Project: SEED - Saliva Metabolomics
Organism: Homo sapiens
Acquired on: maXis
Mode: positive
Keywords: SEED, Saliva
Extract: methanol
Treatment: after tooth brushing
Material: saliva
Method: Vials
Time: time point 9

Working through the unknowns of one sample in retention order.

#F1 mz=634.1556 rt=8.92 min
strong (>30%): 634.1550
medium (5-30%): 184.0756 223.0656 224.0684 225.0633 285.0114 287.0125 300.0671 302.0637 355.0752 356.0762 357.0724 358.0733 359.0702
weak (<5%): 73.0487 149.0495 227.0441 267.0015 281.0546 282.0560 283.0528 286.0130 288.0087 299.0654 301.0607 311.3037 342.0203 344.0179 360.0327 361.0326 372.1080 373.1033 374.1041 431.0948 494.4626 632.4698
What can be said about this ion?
Tentative formulas, best first: C25H33NO16P+ 0.10. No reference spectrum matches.

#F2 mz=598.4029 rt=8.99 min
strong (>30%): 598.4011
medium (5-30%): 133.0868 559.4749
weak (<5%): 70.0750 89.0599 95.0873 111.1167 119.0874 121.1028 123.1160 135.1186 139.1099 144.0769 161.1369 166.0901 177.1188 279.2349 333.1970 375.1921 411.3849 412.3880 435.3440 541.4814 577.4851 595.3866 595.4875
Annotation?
Small ions: 135.1186 C10H15+, 121.1028 C9H13+, 111.1167 C8H15+, 95.0873 C7H11+, 89.0599 C4H9O2+. No formula scored well. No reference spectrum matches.

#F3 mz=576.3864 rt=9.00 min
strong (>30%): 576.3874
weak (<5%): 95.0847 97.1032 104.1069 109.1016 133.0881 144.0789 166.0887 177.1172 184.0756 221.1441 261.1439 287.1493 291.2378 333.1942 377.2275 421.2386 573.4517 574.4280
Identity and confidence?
Small ions: 104.1069 C5H14NO+, 97.1032 C7H13+. No formula scored well. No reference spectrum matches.

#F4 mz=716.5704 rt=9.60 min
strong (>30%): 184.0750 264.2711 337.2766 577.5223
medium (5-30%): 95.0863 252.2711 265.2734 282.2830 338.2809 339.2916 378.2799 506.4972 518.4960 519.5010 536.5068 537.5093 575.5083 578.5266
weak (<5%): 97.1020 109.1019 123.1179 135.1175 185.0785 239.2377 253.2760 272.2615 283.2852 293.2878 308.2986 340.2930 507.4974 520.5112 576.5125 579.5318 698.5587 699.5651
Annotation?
Mass differences fit C6H12O6 to 536.5068. Tentative formulas, best first: C40H78NO9+ 0.68; C47H74NO4+ 0.19. Top candidate: [M+H]+ of C40H77NO9. Under C40H78NO9+: fragments: 698.5587 C40H76NO8+, 577.5223 C37H69O4+, 575.5083 C37H67O4+, 536.5068 C34H66NO3+, 518.4960 C34H64NO2+, 506.4972 C33H64NO2+, 378.2799 C26H36NO+, 339.2916 C21H39O3+, 337.2766 C21H37O3+, 282.2830 C18H36NO+, 264.2711 C18H34N+, 252.2711 C17H34N+, 184.0750 C12H10NO+, 109.1019 C8H13+, 95.0863 C7H11+. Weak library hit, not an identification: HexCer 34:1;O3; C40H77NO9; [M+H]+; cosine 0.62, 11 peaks.

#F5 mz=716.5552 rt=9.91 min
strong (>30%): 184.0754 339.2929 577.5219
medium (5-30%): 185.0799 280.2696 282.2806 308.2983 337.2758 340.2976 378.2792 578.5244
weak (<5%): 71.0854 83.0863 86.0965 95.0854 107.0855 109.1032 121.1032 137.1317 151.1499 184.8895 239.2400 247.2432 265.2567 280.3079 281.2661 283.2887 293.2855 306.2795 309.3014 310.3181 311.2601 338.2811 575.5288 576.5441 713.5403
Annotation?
Tentative composition C40H79NO7P+. Class: Glycerophospholipids. Confidence 0.88.
Assigned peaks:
- m/z 282.2806 C18H36NO+
- m/z 308.2983 C20H38NO+
- m/z 337.2758 C21H37O3+
- m/z 577.5219 C37H69O4+ (C3H10NO3P lost)

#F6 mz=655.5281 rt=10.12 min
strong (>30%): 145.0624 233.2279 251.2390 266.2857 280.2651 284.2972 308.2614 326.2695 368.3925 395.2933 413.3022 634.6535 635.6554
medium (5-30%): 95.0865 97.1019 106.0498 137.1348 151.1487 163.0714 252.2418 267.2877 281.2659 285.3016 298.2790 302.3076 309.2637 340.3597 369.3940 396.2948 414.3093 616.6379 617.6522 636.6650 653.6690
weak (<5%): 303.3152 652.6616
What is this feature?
The ion is C37H71N2O7+. Class: Carboxylic acids and derivatives. Confidence 0.99.
Assigned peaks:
- m/z 95.0865 C7H11+
- m/z 97.1019 C7H13+
- m/z 106.0498 C3H8NO3+
- m/z 137.1348 C10H17+
- m/z 145.0624 C5H9N2O3+
- m/z 151.1487 C11H19+
- m/z 163.0714 C5H11N2O4+
- m/z 233.2279 C17H29+
- m/z 251.2390 C17H31O+
- m/z 266.2857 C18H36N+
- m/z 280.2651 C18H34NO+
- m/z 284.2972 C18H38NO+
- m/z 302.3076 C18H40NO2+
- m/z 308.2614 C19H34NO2+
- m/z 326.2695 C19H36NO3+
- m/z 340.3597 C22H46NO+
- m/z 368.3925 C24H50NO+
- m/z 395.2933 C22H39N2O4+
- m/z 413.3022 C22H41N2O5+

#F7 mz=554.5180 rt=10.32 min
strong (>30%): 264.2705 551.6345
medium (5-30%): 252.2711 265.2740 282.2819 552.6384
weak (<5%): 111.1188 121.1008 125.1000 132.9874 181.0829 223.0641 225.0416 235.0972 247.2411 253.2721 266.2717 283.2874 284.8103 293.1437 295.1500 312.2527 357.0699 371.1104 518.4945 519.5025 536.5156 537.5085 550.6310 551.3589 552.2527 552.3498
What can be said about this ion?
A weak lead: Cer 34:1;O3, C34H67NO4, [M+H]+. Confidence 0.54.
Assigned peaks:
- m/z 252.2711 C17H34N+
- m/z 264.2705 C18H34N+
- m/z 282.2819 C18H36NO+
- m/z 518.4945 C34H64NO2+ (2 H2O lost)

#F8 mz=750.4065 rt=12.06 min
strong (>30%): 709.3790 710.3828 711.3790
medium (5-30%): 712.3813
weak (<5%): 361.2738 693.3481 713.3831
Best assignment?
Tentative formulas, best first: C46H56NO8+ 0.14. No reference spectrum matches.

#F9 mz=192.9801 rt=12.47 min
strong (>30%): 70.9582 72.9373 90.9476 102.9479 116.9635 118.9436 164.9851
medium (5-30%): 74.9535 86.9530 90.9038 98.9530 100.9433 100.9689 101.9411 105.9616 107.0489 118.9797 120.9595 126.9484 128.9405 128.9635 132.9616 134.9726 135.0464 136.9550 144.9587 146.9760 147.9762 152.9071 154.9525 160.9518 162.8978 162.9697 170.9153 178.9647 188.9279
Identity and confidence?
Reads as inorganic or metal-containing ion. Confidence 0.80.
